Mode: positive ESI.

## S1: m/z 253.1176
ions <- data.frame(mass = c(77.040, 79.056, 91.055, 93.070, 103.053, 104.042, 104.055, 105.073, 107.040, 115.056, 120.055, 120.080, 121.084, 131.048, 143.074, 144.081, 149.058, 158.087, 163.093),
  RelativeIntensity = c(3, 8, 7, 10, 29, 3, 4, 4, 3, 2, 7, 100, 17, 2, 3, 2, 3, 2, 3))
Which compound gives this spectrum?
Tentatively H-Phe-Ser-OH, NC(Cc1ccccc1)C(=O)NC(CO)C(=O)O or a related isomer (C12H16N2O4, [M+H]+). Likely class: Carboxylic acids and derivatives. Eluted at 103 s.
Structure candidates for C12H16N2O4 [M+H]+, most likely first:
- H-Phe-Ser-OH, NC(Cc1ccccc1)C(=O)NC(CO)C(=O)O (61%)
- none of these (39%)
Peak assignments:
- 93.070 C7H9+
- 103.053 C8H7+
- 120.080 C8H10N+

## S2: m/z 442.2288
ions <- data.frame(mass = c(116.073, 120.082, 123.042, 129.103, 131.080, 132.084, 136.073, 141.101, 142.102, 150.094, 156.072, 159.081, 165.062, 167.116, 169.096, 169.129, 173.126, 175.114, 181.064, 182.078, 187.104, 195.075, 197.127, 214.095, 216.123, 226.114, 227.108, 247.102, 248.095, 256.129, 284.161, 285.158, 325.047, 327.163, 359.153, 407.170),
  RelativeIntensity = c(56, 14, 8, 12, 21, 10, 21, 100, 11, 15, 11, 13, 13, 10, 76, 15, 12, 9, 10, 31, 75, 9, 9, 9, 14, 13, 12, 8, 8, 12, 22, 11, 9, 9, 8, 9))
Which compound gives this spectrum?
Ion C19H32N5O7+, likely [M+H]+ of C19H31N5O7; structure open. A better scan would help confirm this. Eluted at 125 s.
Structure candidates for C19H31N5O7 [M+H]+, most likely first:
- CC(N)C(=O)NC(CO)C(=O)N1CCCC1C(=O)NC(C)C(=O)N1CCCC1C(=O)O (in silico) (9%)
- CC(NC(=O)C1CCCN1C(=O)C(C)NC(=O)C(N)CO)C(=O)N1CCCC1C(=O)O (in silico) (5%)
- none of these (86%)
Peak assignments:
- 131.080 C5H11N2O2+
- 136.073 C6H8N4+•
- 141.101 C7H13N2O+
- 167.116 C7H13N5+•
- 169.096 C8H13N2O2+
- 181.064 C13H9O+
- 195.075 C9H11N2O3+
- 197.127 C10H17N2O2+
- 226.114 C5H16N5O5+
- 247.102 C8H15N4O5+
- 256.129 C13H20O5+•
- 285.158 C17H21N2O2+
- 359.153 C14H23N4O7+ loss of C5H9N

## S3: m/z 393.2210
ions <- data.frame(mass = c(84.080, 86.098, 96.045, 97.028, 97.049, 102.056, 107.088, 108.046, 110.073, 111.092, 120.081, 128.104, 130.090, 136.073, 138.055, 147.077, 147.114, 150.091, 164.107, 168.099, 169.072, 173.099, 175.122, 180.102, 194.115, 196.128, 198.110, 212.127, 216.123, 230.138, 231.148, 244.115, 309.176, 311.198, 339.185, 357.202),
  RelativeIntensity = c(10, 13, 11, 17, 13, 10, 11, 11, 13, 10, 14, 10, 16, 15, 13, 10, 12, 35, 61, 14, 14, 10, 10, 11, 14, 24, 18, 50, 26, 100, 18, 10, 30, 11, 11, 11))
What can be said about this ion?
Small ions: 97.028 C5H5O2+, 84.080 C5H10N+. Eluted at 139 s.

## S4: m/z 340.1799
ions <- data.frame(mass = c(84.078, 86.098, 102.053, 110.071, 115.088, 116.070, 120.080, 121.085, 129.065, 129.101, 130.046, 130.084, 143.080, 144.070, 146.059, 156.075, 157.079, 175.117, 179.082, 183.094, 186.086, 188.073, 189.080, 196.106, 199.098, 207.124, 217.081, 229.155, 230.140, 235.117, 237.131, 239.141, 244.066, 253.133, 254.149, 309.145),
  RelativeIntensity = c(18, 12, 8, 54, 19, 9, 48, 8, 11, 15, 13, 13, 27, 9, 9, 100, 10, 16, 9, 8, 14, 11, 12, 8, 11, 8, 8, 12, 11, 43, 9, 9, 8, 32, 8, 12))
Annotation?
Small ions: 143.080 C6H11N2O2+, 129.065 C5H9N2O2+, 120.080 C8H10N+, 116.070 C5H10NO2+, 110.071 C5H8N3+. Often a marker: 120.080 (phenylalanine immonium), 110.071 (histidine immonium); isomers are possible. Eluted at 143 s.

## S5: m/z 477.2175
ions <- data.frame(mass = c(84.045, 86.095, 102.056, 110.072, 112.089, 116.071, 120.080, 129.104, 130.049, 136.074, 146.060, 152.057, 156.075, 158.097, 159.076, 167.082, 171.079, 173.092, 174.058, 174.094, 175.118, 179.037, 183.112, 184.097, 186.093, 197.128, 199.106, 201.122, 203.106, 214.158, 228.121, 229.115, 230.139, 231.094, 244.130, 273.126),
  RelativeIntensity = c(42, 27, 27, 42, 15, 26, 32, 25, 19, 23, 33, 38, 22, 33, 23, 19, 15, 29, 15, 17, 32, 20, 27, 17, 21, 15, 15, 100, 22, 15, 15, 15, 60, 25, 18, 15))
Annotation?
Small ions: 130.049 C5H8NO3+, 120.080 C8H10N+, 116.071 C5H10NO2+, 86.095 C5H12N+. Often a marker: 120.080 (phenylalanine immonium), 86.095 (leucine or isoleucine immonium); isomers are possible. Eluted at 143 s.

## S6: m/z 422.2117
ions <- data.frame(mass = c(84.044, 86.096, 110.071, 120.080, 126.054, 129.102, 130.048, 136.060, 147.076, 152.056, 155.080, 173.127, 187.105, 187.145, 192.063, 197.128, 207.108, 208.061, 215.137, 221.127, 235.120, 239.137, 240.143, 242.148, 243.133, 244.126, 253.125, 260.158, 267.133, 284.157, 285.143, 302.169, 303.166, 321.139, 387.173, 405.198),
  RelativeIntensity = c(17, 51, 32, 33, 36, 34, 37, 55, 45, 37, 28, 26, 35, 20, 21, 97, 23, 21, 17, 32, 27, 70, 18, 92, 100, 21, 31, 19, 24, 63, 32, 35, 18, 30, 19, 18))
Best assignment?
Precursor loses H2O + NH3 to 387.173, C6H10O5 to 260.158, C6H12O6 to 242.148. Small ions: 147.076 C5H11N2O3+, 126.054 C6H8NO2+, 120.080 C8H10N+, 86.096 C5H12N+, 84.044 C4H6NO+. Often a marker: 120.080 (phenylalanine immonium), 86.096 (leucine or isoleucine immonium), 84.044 (glutamate or glutamine fragment); isomers are possible. Eluted at 147 s.

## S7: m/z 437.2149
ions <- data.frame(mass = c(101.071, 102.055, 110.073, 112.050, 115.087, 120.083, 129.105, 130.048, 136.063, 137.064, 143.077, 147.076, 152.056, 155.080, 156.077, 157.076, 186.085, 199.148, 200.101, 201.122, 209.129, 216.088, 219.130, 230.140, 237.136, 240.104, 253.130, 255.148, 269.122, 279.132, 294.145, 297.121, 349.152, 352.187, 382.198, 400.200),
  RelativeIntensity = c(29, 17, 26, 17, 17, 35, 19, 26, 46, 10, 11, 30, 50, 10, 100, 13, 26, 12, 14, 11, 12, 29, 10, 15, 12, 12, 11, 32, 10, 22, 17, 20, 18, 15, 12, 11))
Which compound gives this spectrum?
Small ions: 157.076 C10H9N2+, 147.076 C5H11N2O3+, 112.050 C4H6N3O+, 102.055 C4H8NO2+. Eluted at 148 s.

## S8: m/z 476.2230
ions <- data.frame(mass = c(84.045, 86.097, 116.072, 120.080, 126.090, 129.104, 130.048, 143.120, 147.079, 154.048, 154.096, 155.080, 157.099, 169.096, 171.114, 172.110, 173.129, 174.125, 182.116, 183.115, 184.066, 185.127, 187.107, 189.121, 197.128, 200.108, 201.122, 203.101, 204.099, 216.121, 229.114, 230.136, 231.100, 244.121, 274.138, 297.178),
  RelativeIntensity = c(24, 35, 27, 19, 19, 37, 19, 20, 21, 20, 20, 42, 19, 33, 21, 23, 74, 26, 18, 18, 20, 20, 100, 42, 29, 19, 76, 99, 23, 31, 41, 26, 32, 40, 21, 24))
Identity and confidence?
Small ions: 154.096 C7H12N3O+, 120.080 C8H10N+. Often a marker: 120.080 (phenylalanine immonium); isomers are possible. Eluted at 153 s.

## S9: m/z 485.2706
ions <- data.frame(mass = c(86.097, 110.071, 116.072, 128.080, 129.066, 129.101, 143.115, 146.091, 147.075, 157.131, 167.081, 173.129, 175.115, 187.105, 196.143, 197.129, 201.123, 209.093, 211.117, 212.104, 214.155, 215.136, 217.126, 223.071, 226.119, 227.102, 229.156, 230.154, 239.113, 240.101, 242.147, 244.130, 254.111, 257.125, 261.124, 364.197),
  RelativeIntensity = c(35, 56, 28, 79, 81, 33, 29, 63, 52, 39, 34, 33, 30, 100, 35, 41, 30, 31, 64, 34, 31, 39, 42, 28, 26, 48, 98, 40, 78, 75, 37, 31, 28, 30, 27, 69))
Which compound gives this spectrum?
Ion formula probably C21H37N6O7+. This ion alone may not settle the call. Eluted at 156 s.
Peak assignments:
- 86.097 C5H12N+
- 110.071 C5H8N3+
- 129.066 C5H9N2O2+
- 129.101 C6H13N2O+
- 167.081 C8H11N2O2+
- 196.143 C10H18N3O+
- 209.093 C13H11N3+•
- 227.102 C10H15N2O4+
- 229.156 C14H19N3+•
- 239.113 C10H15N4O3+
- 240.101 C15H14NO2+
- 242.147 C9H18N6O2+•
- 254.111 C11H16N3O4+
- 261.124 C17H15N3+•

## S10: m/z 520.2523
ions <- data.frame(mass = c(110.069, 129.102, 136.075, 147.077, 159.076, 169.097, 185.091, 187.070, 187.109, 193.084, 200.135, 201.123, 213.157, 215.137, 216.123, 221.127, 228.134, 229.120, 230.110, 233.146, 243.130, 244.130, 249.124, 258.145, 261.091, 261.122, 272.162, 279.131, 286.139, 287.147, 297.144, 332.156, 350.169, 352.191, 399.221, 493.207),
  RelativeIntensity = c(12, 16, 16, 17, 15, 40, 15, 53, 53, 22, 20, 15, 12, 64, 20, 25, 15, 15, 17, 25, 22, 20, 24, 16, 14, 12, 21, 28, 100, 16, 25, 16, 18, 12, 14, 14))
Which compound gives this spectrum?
Small ions: 136.075 C8H10NO+. Often a marker: 136.075 (tyrosine immonium); isomers are possible. Eluted at 166 s.

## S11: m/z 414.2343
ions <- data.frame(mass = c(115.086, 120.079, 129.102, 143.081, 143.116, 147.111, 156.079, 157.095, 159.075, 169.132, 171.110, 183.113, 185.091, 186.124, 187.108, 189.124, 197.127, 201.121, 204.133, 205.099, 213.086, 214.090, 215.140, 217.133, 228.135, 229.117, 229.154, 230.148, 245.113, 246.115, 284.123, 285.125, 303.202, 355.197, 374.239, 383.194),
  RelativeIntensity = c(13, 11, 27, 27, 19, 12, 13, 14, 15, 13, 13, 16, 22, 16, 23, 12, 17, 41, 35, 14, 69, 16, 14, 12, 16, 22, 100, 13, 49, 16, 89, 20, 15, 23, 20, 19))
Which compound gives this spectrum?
Ion C18H32N5O6+, likely [M+H]+ of C18H31N5O6; structure open. A better scan would help confirm this. Eluted at 167 s.
Peak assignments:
- 115.086 C5H11N2O+
- 129.102 C6H13N2O+
- 143.081 C6H11N2O2+
- 143.116 C7H15N2O+
- 156.079 C11H10N+
- 157.095 C7H13N2O2+
- 159.075 C6H11N2O3+
- 169.132 C9H17N2O+
- 183.113 C9H15N2O2+
- 185.091 C8H13N2O3+
- 186.124 C8H16N3O2+
- 187.108 C8H15N2O3+
- 197.127 C10H17N2O2+
- 204.133 C8H18N3O3+
- 213.086 C9H13N2O4+
- 215.140 C13H17N3+•
- 217.133 C13H17N2O+
- 229.117 C10H17N2O4+
- 229.154 C11H21N2O3+
- 230.148 C10H20N3O3+
- 284.123 C12H18N3O5+
- 303.202 C13H27N4O4+
- 355.197 C16H27N4O5+ loss of C2H5NO

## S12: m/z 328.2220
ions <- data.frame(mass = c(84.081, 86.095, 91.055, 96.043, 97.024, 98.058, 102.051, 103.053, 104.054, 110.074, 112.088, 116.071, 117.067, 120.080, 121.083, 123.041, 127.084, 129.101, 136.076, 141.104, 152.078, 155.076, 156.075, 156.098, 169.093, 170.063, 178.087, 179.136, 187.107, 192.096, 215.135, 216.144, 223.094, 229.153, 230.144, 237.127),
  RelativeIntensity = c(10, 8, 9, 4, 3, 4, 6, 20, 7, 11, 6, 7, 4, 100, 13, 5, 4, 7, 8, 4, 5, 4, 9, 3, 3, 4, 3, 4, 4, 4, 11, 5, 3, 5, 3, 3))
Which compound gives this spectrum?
Tentatively Ile-Pro-Val, CCC(C)C(N)C(=O)N1CCCC1C(=O)NC(C(=O)O)C(C)C or a related isomer (C16H29N3O4, [M+H]+). A better scan would help confirm this. Eluted at 177 s.
Structure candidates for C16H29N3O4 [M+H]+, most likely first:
- Leu-Pro-Val, CC(C)CC(N)C(=O)N1CCCC1C(=O)NC(C(=O)O)C(C)C (25%)
- Ile-Pro-Val, CCC(C)C(N)C(=O)N1CCCC1C(=O)NC(C(=O)O)C(C)C (20%)
- none of these (55%)
Peak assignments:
- 84.081 C5H10N+
- 86.095 C5H12N+
- 96.043 C5H6NO+
- 103.053 C8H7+
- 120.080 C8H10N+
- 129.101 C6H13N2O+
- 136.076 C8H10NO+
- 229.153 C11H21N2O3+ loss of C5H9NO

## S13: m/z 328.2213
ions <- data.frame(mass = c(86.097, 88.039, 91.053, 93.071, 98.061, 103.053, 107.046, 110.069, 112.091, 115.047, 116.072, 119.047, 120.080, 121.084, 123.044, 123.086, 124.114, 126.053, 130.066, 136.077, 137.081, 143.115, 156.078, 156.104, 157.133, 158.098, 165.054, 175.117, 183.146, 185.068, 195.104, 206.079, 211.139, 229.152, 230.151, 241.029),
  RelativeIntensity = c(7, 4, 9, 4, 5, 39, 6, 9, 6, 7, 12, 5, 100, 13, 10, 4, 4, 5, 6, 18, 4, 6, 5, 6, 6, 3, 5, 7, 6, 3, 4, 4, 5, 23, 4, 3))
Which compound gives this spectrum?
Tentatively Ile-Pro-Val, CCC(C)C(N)C(=O)N1CCCC1C(=O)NC(C(=O)O)C(C)C or a related isomer (C16H29N3O4, [M+H]+). A better scan would help confirm this. Eluted at 178 s.
Structure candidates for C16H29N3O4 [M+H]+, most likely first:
- Leu-Pro-Val, CC(C)CC(N)C(=O)N1CCCC1C(=O)NC(C(=O)O)C(C)C (22%)
- Ile-Pro-Val, CCC(C)C(N)C(=O)N1CCCC1C(=O)NC(C(=O)O)C(C)C (18%)
- none of these (60%)
Peak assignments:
- 88.039 C3H6NO2+
- 91.053 C7H7+
- 103.053 C8H7+
- 120.080 C8H10N+
- 123.044 C7H7O2+
- 157.133 C8H17N2O+
- 165.054 C9H9O3+

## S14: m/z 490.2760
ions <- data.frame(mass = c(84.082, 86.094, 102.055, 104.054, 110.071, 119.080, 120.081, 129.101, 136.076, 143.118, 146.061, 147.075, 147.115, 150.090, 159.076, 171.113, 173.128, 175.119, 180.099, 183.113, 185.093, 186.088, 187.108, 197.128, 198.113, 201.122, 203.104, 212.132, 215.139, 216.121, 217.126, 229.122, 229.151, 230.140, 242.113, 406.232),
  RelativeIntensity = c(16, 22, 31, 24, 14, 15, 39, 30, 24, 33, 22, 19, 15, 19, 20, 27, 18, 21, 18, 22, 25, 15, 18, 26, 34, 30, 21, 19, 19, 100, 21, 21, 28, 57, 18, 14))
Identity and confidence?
Small ions: 147.075 C5H11N2O3+, 119.080 C4H11N2O2+, 110.071 C5H8N3+, 102.055 C4H8NO2+. Eluted at 178 s.

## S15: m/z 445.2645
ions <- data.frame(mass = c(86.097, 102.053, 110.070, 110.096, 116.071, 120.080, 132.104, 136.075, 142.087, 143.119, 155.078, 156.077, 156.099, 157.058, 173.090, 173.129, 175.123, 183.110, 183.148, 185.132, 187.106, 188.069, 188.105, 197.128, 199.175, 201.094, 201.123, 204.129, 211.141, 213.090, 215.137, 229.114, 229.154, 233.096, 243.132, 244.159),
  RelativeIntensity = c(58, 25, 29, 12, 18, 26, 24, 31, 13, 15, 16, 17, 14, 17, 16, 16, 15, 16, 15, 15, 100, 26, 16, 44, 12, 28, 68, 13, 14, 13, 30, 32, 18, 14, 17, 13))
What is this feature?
Ion C20H37N4O7+, likely [M+H]+ of C20H36N4O7; structure open. A better scan would help confirm this. Eluted at 195 s.
Peak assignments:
- 86.097 C5H12N+
- 110.096 C7H12N+
- 120.080 C8H10N+
- 136.075 C8H10NO+
- 156.077 C6H10N3O2+
- 173.090 C7H13N2O3+
- 183.148 C10H19N2O+
- 185.132 C14H17+
- 187.106 C8H15N2O3+
- 188.069 C11H10NO2+
- 188.105 C10H12N4+•
- 197.128 C10H17N2O2+
- 201.123 C9H17N2O3+
- 213.090 C14H13O2+
- 215.137 C10H19N2O3+
- 229.154 C11H21N2O3+
- 243.132 C11H19N2O4+

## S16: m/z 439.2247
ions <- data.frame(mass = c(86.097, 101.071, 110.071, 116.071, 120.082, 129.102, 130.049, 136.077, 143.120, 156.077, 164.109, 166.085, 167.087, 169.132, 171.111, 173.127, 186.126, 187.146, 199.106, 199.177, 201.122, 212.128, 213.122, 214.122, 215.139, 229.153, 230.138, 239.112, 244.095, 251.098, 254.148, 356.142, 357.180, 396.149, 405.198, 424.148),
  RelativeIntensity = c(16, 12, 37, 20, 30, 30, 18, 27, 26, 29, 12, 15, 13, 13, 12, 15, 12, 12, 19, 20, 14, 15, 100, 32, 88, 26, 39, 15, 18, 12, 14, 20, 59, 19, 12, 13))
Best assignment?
Tentative formulas, best first: C22H35N2O5S+, score 0.10. Small ions: 173.127 C8H17N2O2+, 130.049 C5H8NO3+, 129.102 C6H13N2O+, 86.097 C5H12N+. Often a marker: 86.097 (leucine or isoleucine immonium); isomers are possible. Eluted at 198 s.

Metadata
Organism: Mus musculus
Instrument: maXis
Sample: method: C18 reverse phase, ESI positive, maXis Impact HD; background: antibiotic treated (ampicillin, vancomycin, neomycin, metronidazole); treatment: gavage of Glycocholic acid; health: healthy; material: duodenum; extract: methanol-water (7:3)
Title: Antibiotic Mice All Tissue
Tags: Antibiotics, Bile Acids, Mice tissue
